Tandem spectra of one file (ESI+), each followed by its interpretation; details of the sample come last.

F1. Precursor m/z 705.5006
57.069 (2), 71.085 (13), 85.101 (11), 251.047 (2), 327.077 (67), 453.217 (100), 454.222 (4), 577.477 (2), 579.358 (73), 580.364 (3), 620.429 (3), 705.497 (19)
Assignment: Tentative composition C45H70O4P+. Class: Organic phosphoric acids and derivatives. Confidence 0.67. It comes off at 813 s.
Peak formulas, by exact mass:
  705.497 precursor
  579.358 C36H52O4P+
  453.217 C27H34O4P+
  327.077 C18H16O4P+
  85.101 C6H13+
  71.085 C5H11+
Chance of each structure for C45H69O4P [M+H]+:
  tris(2-nonylphenyl) phosphate, CCCCCCCCCc1ccccc1OP(=O)(Oc1ccccc1CCCCCCCCC)Oc1ccccc1CCCCCCCCC (0.09)
  tris[2-(7-methyloctyl)phenyl] phosphate, CC(C)CCCCCCc1ccccc1OP(=O)(Oc1ccccc1CCCCCCC(C)C)Oc1ccccc1CCCCCCC(C)C (0.07)
  tris(4-nonylphenyl) phosphate, CCCCCCCCCc1ccc(OP(=O)(Oc2ccc(CCCCCCCCC)cc2)Oc2ccc(CCCCCCCCC)cc2)cc1 (0.07)
  CCCCCCC(C)(C)c1ccc(OP(=O)(Oc2ccc(C(C)(C)CCCCCC)cc2)Oc2ccc(C(C)(C)CCCCCC)cc2)cc1 (in silico) (0.04)
  other (0.73)

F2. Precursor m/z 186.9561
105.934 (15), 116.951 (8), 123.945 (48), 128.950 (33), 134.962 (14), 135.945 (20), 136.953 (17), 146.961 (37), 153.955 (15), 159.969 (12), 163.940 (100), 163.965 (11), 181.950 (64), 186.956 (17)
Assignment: Reads as inorganic or metal-containing ion. Confidence 0.80. It comes off at 842 s.

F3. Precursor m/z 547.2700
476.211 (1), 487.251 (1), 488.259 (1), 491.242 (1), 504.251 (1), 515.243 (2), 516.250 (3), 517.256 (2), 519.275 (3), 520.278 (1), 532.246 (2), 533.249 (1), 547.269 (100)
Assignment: Tentative composition C34H35N4O3+. Confidence 0.54. It comes off at 678 s.
Peak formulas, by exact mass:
  547.269 precursor
  532.246 C33H32N4O3+•
  519.275 C33H35N4O2+ (CO lost)
  516.250 C33H32N4O2+•
  515.243 C33H31N4O2+ (CH4O lost)
  491.242 C31H31N4O2+ (C3H4O lost)
  476.211 C34H26N3+ (H9NO3 lost)
Chance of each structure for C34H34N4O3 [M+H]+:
  C=CC1=C(C)C2=NC1=CC1=NC(=CC3=C(C)C4=C(O)C5(OC)C(=O)CCC6C(=C5C4=N3)NC(=C2)C6C)C(CC)=C1C (0.45)
  other (0.55)

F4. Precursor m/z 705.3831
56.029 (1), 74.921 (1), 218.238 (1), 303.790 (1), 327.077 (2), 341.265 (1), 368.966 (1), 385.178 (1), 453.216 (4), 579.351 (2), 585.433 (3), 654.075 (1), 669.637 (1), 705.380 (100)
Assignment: Tentative composition C36H58NaO12+. This scan alone may not settle the call. It comes off at 718 s.

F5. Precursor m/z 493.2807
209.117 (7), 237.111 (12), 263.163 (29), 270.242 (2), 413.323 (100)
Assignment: Likely formula C22H46O8S ([M+Na]+, ion C22H46NaO8S+). Confidence 0.88. It comes off at 699 s.
Peak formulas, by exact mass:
  413.323 C22H46NaO5+ (SO3 lost)
  263.163 C16H23O3+
  237.111 C13H17O4+
  209.117 C12H17O3+

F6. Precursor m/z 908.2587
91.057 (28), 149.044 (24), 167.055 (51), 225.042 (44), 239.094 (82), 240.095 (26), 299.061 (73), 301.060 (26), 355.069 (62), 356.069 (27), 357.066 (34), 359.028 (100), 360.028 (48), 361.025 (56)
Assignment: Reads as siloxane background ion. Confidence 0.95. It comes off at 770 s.

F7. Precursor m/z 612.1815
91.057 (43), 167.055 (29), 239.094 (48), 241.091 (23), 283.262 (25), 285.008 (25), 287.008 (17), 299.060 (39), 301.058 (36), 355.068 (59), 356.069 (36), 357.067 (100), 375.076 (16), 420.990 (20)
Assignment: Unassigned. It comes off at 824 s.

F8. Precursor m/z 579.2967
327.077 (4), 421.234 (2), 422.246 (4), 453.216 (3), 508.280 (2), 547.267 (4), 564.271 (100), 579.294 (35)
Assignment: Likely formula C35H38N4O4 ([M+H]+, ion C35H39N4O4+). Confidence 0.71. It comes off at 694 s.
Peak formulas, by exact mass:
  579.294 precursor
  564.271 C34H36N4O4+•
  422.246 C30H32NO+
Chance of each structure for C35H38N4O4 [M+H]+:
  CCC1=C(C)C2=NC1=CC1=C(C)C3=C(O)CC(=C4NC(=C(C)C5=NC(=C2)C(C(C)=O)=C5C)C(C)C4CCC(=O)OC)C3=N1 (0.14)
  CCC(O)=C1C2=NC(=C1C)C=C1NC(=C3CC(=O)C4=C(C)C(=CC5=NC(=C2)C(C)=C5CC)N=C34)C(CCC(=O)OC)C1C (0.09)
  other (0.77)

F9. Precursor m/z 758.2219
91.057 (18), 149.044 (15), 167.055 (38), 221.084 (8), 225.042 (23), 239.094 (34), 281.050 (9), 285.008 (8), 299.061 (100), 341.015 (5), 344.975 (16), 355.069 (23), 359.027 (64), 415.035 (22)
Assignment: Reads as siloxane background ion. Confidence 0.95. It comes off at 719 s.

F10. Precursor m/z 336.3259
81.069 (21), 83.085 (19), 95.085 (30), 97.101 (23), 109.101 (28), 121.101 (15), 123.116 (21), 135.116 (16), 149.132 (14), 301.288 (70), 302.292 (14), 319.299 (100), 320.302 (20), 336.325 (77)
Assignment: A weak lead: FA 22:2 amide, C22H41NO, [M+H]+. Confidence 0.62. It comes off at 686 s.
Peak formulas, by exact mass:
  336.325 precursor
  319.299 C22H39O+ (NH3 lost)
  301.288 C22H37+ (H2O + NH3 lost)
  149.132 C11H17+
  135.116 C10H15+
  123.116 C9H15+
  121.101 C9H13+
  109.101 C8H13+
  97.101 C7H13+
  95.085 C7H11+
  83.085 C6H11+
  81.069 C6H9+

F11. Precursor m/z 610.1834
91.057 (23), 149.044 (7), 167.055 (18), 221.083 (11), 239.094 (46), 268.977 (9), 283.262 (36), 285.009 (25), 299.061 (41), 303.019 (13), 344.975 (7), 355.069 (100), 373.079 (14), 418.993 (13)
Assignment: Reads as siloxane background ion. Confidence 0.95. It comes off at 823 s.

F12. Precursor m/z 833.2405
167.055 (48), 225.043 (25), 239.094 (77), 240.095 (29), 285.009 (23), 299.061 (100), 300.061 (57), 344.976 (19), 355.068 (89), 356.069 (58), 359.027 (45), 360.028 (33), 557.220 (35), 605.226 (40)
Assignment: Reads as siloxane background ion. Confidence 0.95. It comes off at 829 s.

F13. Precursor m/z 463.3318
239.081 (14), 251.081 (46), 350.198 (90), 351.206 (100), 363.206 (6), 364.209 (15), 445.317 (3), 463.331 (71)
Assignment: [M+H]+ of C30H42N2O2; a weak lead is 1,4-bis(octylamino)anthracene-9,10-dione, CCCCCCCCNc1ccc(NCCCCCCCC)c2c1C(=O)c1ccccc1C2=O or something close to it. Confidence 0.53. It comes off at 764 s.
Peak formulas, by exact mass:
  463.331 precursor
  363.206 C23H27N2O2+
  351.206 C22H27N2O2+
  350.198 C22H26N2O2+•
  251.081 C15H11N2O2+
  239.081 C14H11N2O2+
Chance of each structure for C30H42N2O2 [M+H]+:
  1,4-bis(octylamino)anthracene-9,10-dione, CCCCCCCCNc1ccc(NCCCCCCCC)c2c1C(=O)c1ccccc1C2=O (0.26)
  1,4-bis(2-ethylhexylamino)anthracene-9,10-dione, CCCCC(CC)CNc1ccc(NCC(CC)CCCC)c2c1C(=O)c1ccccc1C2=O (0.26)
  other (0.48)

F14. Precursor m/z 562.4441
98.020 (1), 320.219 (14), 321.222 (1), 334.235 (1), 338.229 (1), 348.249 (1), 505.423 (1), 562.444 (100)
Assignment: Likely formula C32H61NO5 ([M+Na]+, ion C32H61NNaO5+). Confidence 0.99. It comes off at 750 s.
Peak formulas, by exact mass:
  562.444 precursor
  505.423 C32H57O4+ (H4NNaO lost)
  338.229 C17H33NNaO4+
  320.219 C17H31NNaO3+
Chance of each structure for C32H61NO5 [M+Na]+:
  CC(C)CCCCCCCCCCCC(=O)OC(CCCCCCCCCC(C)C)CC(=O)NCC(=O)O (0.30)
  2-(8-pentadecanoyloxypentadecanoylamino)acetic acid, CCCCCCCCCCCCCCC(=O)OC(CCCCCCC)CCCCCCC(=O)NCC(=O)O (0.08)
  CCCCCCCCCCCCC(CC(=O)NCC(=O)O)OC(=O)CCCCCCCCCCCC(C)C (in silico) (0.04)
  CC(C)CCCCCCCCCCC(=O)OC(CCCCCCCCCCC(C)C)CC(=O)NCC(=O)O (0.03)
  other (0.55)

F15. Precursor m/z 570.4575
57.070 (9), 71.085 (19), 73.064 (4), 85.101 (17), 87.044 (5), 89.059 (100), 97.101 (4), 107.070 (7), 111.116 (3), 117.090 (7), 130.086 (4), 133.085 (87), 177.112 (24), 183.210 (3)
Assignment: [M+NH4]+ of C29H60O9; a weak lead is CCCCCCCCCCCCCOCCOCCOCCOCCOCCOCCOCCOCCO or something close to it. Class: Organooxygen compounds. Confidence 0.52. It comes off at 687 s.
Peak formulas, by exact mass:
  177.112 C8H17O4+
  133.085 C6H13O3+
  117.090 C6H13O2+
  107.070 C4H11O3+
  89.059 C4H9O2+
  87.044 C4H7O2+
  85.101 C6H13+
  71.085 C5H11+
  57.070 C4H9+
Chance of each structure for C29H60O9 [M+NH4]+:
  CCCCCCCCCCCCCOCCOCCOCCOCCOCCOCCOCCOCCO (0.27)
  CC(C)CCCCCCCCCCOCCOCCOCCOCCOCCOCCOCCOCCO (0.10)
  other (0.63)

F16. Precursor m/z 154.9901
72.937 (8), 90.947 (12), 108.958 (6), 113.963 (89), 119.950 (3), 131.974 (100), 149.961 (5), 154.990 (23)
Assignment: Reads as inorganic or metal-containing ion. Confidence 0.80. It comes off at 841 s.

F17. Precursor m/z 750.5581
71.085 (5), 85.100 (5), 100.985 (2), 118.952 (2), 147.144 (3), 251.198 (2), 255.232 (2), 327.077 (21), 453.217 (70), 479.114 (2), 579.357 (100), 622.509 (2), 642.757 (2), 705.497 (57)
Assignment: Mass differences fit C2H7N to 705.497. By mass alone: 71.085 C5H11+. Formula candidates: C47H77NO4P+ (64% of fragment height). It comes off at 800 s.

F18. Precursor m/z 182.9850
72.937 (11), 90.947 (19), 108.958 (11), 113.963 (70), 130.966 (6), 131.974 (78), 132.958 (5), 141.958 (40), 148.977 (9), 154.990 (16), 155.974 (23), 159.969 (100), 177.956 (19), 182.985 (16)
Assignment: Reads as inorganic or metal-containing ion. Confidence 0.80. It comes off at 840 s.

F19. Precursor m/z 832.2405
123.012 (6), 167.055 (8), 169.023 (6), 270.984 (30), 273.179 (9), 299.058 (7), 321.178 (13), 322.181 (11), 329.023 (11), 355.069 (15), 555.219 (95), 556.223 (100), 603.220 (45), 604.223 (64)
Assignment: Reads as siloxane background ion. This scan alone may not settle the call. Confidence 0.93. It comes off at 830 s.

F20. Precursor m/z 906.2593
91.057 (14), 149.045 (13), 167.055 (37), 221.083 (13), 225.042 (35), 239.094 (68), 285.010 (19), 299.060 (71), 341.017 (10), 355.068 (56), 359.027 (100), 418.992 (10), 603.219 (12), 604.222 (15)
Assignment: Reads as siloxane background ion. Confidence 0.95. It comes off at 767 s.

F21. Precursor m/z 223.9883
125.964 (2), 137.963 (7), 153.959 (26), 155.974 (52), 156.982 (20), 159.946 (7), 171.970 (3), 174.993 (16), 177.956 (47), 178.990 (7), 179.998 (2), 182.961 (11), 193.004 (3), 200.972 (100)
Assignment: Reads as inorganic or metal-containing ion. Confidence 0.80. It comes off at 843 s.

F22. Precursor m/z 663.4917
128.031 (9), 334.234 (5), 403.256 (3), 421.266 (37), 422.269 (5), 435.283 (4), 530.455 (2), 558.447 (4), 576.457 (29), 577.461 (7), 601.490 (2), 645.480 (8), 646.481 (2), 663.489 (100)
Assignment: [M+Na]+ of C36H68N2O7; a weak lead is Topostin D (D640), CCCCCCCCCCCCCC(CC(=O)NCC(=O)NC(CO)C(=O)O)OC(=O)CCCCCCCCCCCC(C)C or something close to it. Confidence 0.52. It comes off at 749 s.
Peak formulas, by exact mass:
  663.489 precursor
  645.480 C36H66N2NaO6+ (H2O lost)
  601.490 C35H66N2NaO4+ (CH2O3 lost)
  576.457 C33H63NNaO5+ (C3H5NO2 lost)
  558.447 C33H61NNaO4+
  530.455 C34H60NO3+
  421.266 C21H38N2NaO5+
  403.256 C21H36N2NaO4+
  334.234 C18H33NNaO3+
  128.031 C3H7NNaO3+
Chance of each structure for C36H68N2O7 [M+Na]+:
  CC(C)CCCCCCCCCCCC(=O)OC(CCCCCCCCCCC(C)C)CC(=O)NCC(=O)NC(CO)C(=O)O (0.30)
  Topostin D (D640), CCCCCCCCCCCCCC(CC(=O)NCC(=O)NC(CO)C(=O)O)OC(=O)CCCCCCCCCCCC(C)C (0.11)
  NAGlySer 15:0/16:0, CCCCCCCCCCCCCCC(=O)OC(CCCCCCCC)CCCCCCC(=O)NCC(=O)NC(CO)C(=O)O (0.04)
  CC(C)CCCCCCCCCCCC(CC(=O)NCC(=O)NC(CO)C(=O)O)OC(=O)CCCCCCCCCCC(C)C (in silico) (0.03)
  other (0.52)

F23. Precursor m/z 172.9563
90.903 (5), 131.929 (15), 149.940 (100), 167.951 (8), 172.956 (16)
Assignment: Reads as inorganic or metal-containing ion. Confidence 0.80. It comes off at 838 s.

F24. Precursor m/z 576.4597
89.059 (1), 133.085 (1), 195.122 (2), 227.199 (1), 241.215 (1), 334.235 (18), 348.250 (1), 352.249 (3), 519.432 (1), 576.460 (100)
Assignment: [M+Na]+ of C33H63NO5; a weak lead is NAGly 15:0/16:0, CCCCCCCCCCCCCCC(=O)OC(CCCCCCCC)CCCCCCC(=O)NCC(=O)O or something close to it. Confidence 0.50. It comes off at 785 s.
Peak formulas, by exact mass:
  576.460 precursor
  348.250 C19H35NNaO3+
  334.235 C18H33NNaO3+
  241.215 C15H29O2+
  195.122 C8H19O5+
Chance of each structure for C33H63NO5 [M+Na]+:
  NAGly 15:0/16:0, CCCCCCCCCCCCCCC(=O)OC(CCCCCCCC)CCCCCCC(=O)NCC(=O)O (0.50)
  Topostin B-553, CCCCCCCCCCCCCC(CC(=O)NCC(=O)O)OC(=O)CCCCCCCCCCCC(C)C (0.17)
  CC(C)CCCCCCCCCCCC(=O)OC(CCCCCCCCCCC(C)C)CC(=O)NCC(=O)O (0.11)
  CC(C)CCCCCCCCCCCC(CC(=O)NCC(=O)O)OC(=O)CCCCCCCCCCC(C)C (0.04)
  other (0.18)

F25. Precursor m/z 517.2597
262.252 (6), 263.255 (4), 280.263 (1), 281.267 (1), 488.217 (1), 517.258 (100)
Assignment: Tentative composition C33H33N4O2+. This scan alone may not settle the call. It comes off at 773 s.

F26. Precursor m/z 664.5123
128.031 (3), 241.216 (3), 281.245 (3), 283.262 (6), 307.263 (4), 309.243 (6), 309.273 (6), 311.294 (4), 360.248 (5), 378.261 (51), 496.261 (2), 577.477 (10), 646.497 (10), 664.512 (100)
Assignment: Likely formula C37H71NO7 ([M+Na]+, ion C37H71NNaO7+). Class: Carboxylic acids and derivatives. This scan alone may not settle the call. Confidence 0.89. It comes off at 772 s.
Peak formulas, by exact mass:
  664.512 precursor
  646.497 C37H69NNaO6+ (H2O lost)
  577.477 C34H66NaO5+ (C3H5NO2 lost)
  378.261 C20H37NNaO4+
  360.248 C20H35NNaO3+
  311.294 C20H39O2+
  307.263 C20H35O2+
  283.262 C18H35O2+
  281.245 C16H34NaO2+
  241.216 C15H29O2+
  128.031 C3H7NNaO3+
Chance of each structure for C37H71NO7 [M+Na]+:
  CC(C)CCCCCCCCCCCC(O)CC(=O)OC(CCCCCCCCCCCC(C)C)CC(=O)NC(CO)C(=O)O (in silico) (0.13)
  other (0.87)

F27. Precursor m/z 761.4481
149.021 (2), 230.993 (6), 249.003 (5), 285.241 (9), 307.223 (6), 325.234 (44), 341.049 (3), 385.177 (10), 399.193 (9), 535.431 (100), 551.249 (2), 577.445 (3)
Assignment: A weak lead: SQDG 28:0, C37H70O12S, [M+Na]+. Confidence 0.67. It comes off at 729 s.
Peak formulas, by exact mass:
  535.431 C31H60NaO5+
  325.234 C17H34NaO4+
  307.223 C17H32NaO3+
  285.241 C17H33O3+
  230.993 C6H8NaO6S+

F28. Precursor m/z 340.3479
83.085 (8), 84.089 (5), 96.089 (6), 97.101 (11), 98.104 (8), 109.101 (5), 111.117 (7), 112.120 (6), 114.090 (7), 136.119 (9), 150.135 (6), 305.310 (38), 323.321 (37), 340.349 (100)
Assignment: Mass differences fit NH3 to 323.321, H2O + NH3 to 305.310. By mass alone: 114.090 C6H12NO+, 111.117 C8H15+, 109.101 C8H13+, 97.101 C7H13+, 83.085 C6H11+. It comes off at 692 s.

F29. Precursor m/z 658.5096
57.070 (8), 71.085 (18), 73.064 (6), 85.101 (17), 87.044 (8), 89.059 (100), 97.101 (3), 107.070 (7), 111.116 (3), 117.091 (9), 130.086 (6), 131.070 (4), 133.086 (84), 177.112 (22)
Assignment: [M+NH4]+ of C33H68O11; a weak lead is C13-Alcohol-10-ethoxylate, CCCCCCCCCCCCCOCCOCCOCCOCCOCCOCCOCCOCCOCCOCCO or something close to it. Class: Organooxygen compounds. Confidence 0.52. It comes off at 689 s.
Peak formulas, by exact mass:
  177.112 C8H17O4+
  133.086 C6H13O3+
  131.070 C6H11O3+
  117.091 C6H13O2+
  107.070 C4H11O3+
  89.059 C4H9O2+
  87.044 C4H7O2+
  85.101 C6H13+
  73.064 C4H9O+
  71.085 C5H11+
  57.070 C4H9+
Chance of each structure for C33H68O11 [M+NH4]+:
  C13-Alcohol-10-ethoxylate, CCCCCCCCCCCCCOCCOCCOCCOCCOCCOCCOCCOCCOCCOCCO (0.21)
  CC(C)CCCCCCCCCCOCCOCCOCCOCCOCCOCCOCCOCCOCCOCCO (0.04)
  other (0.75)

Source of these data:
Source given for the study: environmental samples
Instrument: LTQ Orbitrap Elite
Site: Border Field
Setting: surf zone
Extract: PPL solid-phase extraction
Material: seawater or river water
Latitude and longitude as deposited: 32.54 N, 117.13 W
Method: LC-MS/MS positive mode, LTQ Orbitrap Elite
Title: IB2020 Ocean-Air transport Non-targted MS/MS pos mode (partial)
